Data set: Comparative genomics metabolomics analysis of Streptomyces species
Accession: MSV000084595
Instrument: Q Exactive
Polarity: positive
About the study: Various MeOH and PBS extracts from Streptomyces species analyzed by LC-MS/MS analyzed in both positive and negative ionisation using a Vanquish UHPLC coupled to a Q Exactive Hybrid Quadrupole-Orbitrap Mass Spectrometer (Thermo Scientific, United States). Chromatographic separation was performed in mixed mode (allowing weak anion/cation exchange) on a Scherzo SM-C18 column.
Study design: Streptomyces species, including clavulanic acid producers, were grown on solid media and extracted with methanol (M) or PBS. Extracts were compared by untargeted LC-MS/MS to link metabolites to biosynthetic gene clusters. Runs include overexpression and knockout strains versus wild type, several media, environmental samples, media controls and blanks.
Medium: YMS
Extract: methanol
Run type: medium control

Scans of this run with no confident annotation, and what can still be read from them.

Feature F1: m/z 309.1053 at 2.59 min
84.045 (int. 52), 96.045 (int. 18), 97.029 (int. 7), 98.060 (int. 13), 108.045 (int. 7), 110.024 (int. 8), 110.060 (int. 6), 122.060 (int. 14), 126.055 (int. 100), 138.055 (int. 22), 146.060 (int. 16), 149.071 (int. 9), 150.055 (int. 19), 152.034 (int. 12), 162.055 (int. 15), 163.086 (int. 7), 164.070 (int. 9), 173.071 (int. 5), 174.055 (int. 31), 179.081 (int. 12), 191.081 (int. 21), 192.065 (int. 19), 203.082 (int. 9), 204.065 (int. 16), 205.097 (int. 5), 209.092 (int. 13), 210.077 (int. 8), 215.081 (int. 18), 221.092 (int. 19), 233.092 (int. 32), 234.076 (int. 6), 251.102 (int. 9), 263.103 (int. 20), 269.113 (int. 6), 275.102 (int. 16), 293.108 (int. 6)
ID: Likely calcium adduct ion: CaC6H22N4O6Na+. Estimated probability 0.57.

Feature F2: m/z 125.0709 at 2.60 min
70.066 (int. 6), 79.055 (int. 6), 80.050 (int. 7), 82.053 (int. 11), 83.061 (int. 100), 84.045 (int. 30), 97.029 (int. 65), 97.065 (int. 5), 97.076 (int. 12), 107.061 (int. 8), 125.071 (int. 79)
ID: Neutral losses: CO to 97.076, C2H2O to 83.061. Fragments with one fitting formula: 107.061 C6H7N2+, 97.076 C5H9N2+, 84.045 C4H6NO+, 83.061 C4H7N2+, 80.050 C5H6N+. Possible markers: 84.045 (glutamate or glutamine fragment).

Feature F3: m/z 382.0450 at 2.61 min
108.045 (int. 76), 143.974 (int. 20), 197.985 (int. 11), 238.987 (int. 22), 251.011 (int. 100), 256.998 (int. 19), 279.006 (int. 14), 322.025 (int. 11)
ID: Neutral losses: C2H4O2 to 322.025. Fragments with one fitting formula: 108.045 C6H6NO+.

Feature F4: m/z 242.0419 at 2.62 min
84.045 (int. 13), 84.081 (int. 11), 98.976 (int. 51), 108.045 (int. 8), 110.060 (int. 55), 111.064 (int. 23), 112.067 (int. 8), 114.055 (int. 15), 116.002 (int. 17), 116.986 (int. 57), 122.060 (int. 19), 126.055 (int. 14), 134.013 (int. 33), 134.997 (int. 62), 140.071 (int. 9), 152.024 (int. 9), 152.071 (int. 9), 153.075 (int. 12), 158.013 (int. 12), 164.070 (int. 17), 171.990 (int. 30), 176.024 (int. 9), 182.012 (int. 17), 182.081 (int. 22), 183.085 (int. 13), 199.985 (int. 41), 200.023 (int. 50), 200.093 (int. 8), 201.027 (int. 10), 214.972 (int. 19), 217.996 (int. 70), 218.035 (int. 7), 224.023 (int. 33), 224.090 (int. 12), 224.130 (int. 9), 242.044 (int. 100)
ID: Fragments with one fitting formula: 122.060 C7H8NO+, 114.055 C5H8NO2+, 84.045 C4H6NO+. Possible markers: 84.045 (glutamate or glutamine fragment).

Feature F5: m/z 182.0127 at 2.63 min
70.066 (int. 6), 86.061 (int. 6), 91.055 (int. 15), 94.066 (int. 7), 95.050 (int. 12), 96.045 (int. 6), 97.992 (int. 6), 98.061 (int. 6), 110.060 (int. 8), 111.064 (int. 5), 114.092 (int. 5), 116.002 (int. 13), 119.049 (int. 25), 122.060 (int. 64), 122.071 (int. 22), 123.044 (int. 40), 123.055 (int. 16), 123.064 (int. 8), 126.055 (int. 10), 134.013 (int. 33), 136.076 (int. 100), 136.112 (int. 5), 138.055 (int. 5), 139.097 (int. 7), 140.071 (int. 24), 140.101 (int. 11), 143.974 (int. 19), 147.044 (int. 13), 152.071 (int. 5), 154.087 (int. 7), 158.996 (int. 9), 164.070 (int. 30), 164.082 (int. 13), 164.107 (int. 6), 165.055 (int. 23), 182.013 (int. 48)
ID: Fragments with one fitting formula: 86.061 C4H8NO+.

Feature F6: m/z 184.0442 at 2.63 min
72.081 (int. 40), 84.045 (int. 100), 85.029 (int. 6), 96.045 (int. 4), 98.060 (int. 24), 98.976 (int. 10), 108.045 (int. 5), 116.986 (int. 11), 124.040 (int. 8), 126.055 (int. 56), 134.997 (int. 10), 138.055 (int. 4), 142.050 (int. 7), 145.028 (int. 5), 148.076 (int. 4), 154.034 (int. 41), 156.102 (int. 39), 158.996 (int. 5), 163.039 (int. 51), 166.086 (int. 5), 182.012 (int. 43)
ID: Neutral losses: CH2O to 154.034. Fragments with one fitting formula: 126.055 C6H8NO2+, 124.040 C6H6NO2+, 98.060 C5H8NO+, 85.029 C4H5O2+, 84.045 C4H6NO+. Possible markers: 84.045 (glutamate or glutamine fragment).

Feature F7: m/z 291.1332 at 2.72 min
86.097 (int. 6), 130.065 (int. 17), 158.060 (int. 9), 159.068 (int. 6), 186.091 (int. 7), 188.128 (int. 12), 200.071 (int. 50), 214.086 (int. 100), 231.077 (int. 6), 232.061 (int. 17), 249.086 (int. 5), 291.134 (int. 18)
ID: Neutral losses: C3H9N to 232.061, C3H9NO2 to 200.071. Fragments with one fitting formula: 130.065 C9H8N+. Possible markers: 130.065 (indole methylene). Candidate ion formulas, none certain: C15H19N2O4+ (score 0.18, explains 84%).

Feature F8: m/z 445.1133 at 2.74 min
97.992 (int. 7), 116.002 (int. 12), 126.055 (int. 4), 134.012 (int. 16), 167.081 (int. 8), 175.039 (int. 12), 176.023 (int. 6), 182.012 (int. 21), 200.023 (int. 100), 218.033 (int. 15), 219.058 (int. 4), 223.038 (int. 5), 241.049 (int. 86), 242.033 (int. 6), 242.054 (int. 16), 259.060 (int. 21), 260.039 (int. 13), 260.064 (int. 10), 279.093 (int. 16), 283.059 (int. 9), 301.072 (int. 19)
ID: Reads as metal adduct ion. Estimated probability 0.57.

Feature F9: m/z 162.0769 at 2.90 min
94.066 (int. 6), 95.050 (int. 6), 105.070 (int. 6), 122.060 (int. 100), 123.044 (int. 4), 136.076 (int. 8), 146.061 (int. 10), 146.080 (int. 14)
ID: Fragments with one fitting formula: 95.050 C6H7O+, 94.066 C6H8N+.

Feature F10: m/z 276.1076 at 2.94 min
84.045 (int. 7) [C4H6NO+], 96.045 (int. 11) [C5H6NO+], 98.060 (int. 8) [C5H8NO+], 109.029 (int. 4) [C6H5O2+], 126.055 (int. 20) [C6H8NO2+], 138.055 (int. 100) [C7H8NO2+], 144.065 (int. 22) [C6H10NO3+], 168.065 (int. 15) [C8H10NO3+], 186.076 (int. 10) [C8H12NO4+ loss of C3H6O3]
ID: Likely N-Acetylmuramic Acid, CC(=O)NC1C(O)OC(CO)C(O)C1OC(C)C(=O)O (C11H19NO8, [M+H-H2O]+). Class: Organooxygen compounds. Estimated probability 0.77.
Structure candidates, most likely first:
  N-Acetylmuramic Acid, CC(=O)NC1C(O)OC(CO)C(O)C1OC(C)C(=O)O as [M+H-H2O]+ 0.77
  CC(O)=NC1C2OCC(O2)C(O)C1OC(C)C(=O)O as [M+H]+ 0.13
  not listed 0.10

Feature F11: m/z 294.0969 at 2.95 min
70.066 (int. 8) [C4H8N+], 84.045 (int. 19) [C4H6NO+], 84.081 (int. 6) [C5H10N+], 86.061 (int. 6) [C4H8NO+], 96.045 (int. 5) [C5H6NO+], 108.045 (int. 5) [C6H6NO+], 110.060 (int. 5) [C6H8NO+], 116.002 (int. 6), 120.081 (int. 100) [C8H10N+], 122.060 (int. 8) [C7H8NO+], 126.055 (int. 9) [C6H8NO2+], 130.050 (int. 44) [C5H8NO3+], 134.013 (int. 6), 136.062 (int. 11), 138.055 (int. 15) [C7H8NO2+], 147.056 (int. 9), 147.076 (int. 47), 149.071 (int. 7), 150.007 (int. 10), 150.055 (int. 23) [C8H8NO2+], 168.065 (int. 7), 191.082 (int. 7), 192.065 (int. 15) [C10H10NO3+], 192.113 (int. 12), 204.018 (int. 17), 216.065 (int. 5) [C12H10NO3+ loss of C2H6O3], 222.028 (int. 7), 227.070 (int. 5), 234.076 (int. 9) [C12H12NO4+ loss of C2H4O2], 245.044 (int. 15) [C13H9O5+ loss of CH7NO], 245.086 (int. 5), 251.103 (int. 10), 252.087 (int. 5) [C12H14NO5+ loss of C2H2O], 276.123 (int. 6), 277.117 (int. 8), 289.050 (int. 7)
ID: Tentative composition C14H16NO6+. Estimated probability 0.54.

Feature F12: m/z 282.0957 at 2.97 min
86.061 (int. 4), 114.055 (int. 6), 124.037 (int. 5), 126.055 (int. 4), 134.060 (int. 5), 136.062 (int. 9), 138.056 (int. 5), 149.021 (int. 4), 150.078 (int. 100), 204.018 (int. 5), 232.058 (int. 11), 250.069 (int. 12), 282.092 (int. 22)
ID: Fragments with one fitting formula: 150.078 C6H8N5+, 136.062 C5H6N5+, 114.055 C5H8NO2+.

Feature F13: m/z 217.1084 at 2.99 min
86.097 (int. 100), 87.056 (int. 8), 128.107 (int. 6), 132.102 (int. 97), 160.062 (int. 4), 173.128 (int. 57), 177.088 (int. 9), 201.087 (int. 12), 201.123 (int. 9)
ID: Fragments with one fitting formula: 87.056 C3H7N2O+, 86.097 C5H12N+. Possible markers: 86.097 (leucine or isoleucine immonium).

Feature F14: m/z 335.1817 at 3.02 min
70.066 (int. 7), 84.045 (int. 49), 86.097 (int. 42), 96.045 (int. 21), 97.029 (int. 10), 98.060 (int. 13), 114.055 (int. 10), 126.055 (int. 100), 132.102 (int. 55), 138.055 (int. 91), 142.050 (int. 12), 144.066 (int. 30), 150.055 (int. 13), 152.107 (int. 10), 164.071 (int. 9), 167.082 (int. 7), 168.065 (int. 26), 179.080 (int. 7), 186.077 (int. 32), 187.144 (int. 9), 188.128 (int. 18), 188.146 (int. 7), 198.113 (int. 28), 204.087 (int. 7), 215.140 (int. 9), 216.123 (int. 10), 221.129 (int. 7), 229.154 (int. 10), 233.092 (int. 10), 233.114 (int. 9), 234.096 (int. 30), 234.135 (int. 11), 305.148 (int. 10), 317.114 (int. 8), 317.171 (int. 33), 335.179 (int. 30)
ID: Neutral losses: H2O to 317.171, C8H13NO5 to 132.102. Fragments with one fitting formula: 152.107 C9H14NO+, 144.066 C6H10NO3+, 142.050 C6H8NO3+, 132.102 C6H14NO2+, 126.055 C6H8NO2+, 114.055 C5H8NO2+, 98.060 C5H8NO+, 97.029 C5H5O2+, 96.045 C5H6NO+.

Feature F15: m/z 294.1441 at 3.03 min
70.066 (int. 5) [C4H8N+], 83.050 (int. 13) [C5H7O+], 83.061 (int. 6) [C4H7N2+], 84.045 (int. 12) [C4H6NO+], 96.045 (int. 5) [C5H6NO+], 98.060 (int. 5) [C5H8NO+], 110.060 (int. 6) [C6H8NO+], 111.044 (int. 31) [C6H7O2+], 119.061 (int. 12) [C7H7N2+], 120.081 (int. 7) [C8H10N+], 121.065 (int. 4) [C8H9O+], 121.085 (int. 5), 125.071 (int. 21) [C6H9N2O+], 126.055 (int. 5) [C6H8NO2+], 130.050 (int. 5) [C5H8NO3+], 133.076 (int. 14) [C8H9N2+], 138.055 (int. 11) [C7H8NO2+], 144.066 (int. 7) [C6H10NO3+], 146.081 (int. 5) [C6H12NO3+], 147.056 (int. 5) [C8H7N2O+], 147.077 (int. 6) [C5H11N2O3+], 148.076 (int. 4) [C9H10NO+], 149.071 (int. 4) [C8H9N2O+], 150.077 (int. 100), 152.070 (int. 5) [C8H10NO2+], 167.081 (int. 10) [C8H11N2O2+], 168.066 (int. 5) [C8H10NO3+], 171.066 (int. 19), 185.092 (int. 55) [C8H13N2O3+], 198.076 (int. 6) [C9H12NO4+ loss of C5H8N2], 217.097 (int. 5) [C12H13N2O2+ loss of C2H7NO2], 218.080 (int. 5), 259.144 (int. 5), 263.101 (int. 6), 277.118 (int. 16) [C14H17N2O4+ loss of NH3], 277.154 (int. 10)
ID: Tentative composition C14H20N3O4+. Class: Carboxylic acids and derivatives. This scan alone may not settle the call. Estimated probability 0.88.

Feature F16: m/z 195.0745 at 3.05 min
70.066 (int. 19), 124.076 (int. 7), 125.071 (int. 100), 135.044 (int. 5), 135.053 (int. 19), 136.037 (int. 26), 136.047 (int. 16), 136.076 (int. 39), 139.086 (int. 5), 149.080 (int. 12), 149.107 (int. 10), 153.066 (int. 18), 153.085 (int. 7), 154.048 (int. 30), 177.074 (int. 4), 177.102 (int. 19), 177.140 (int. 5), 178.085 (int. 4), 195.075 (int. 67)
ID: Neutral losses: C2H4O2 to 135.053. Fragments with one fitting formula: 153.066 C7H9N2O2+, 136.076 C8H10NO+, 125.071 C6H9N2O+, 124.076 C7H10NO+. Possible markers: 136.076 (tyrosine immonium).
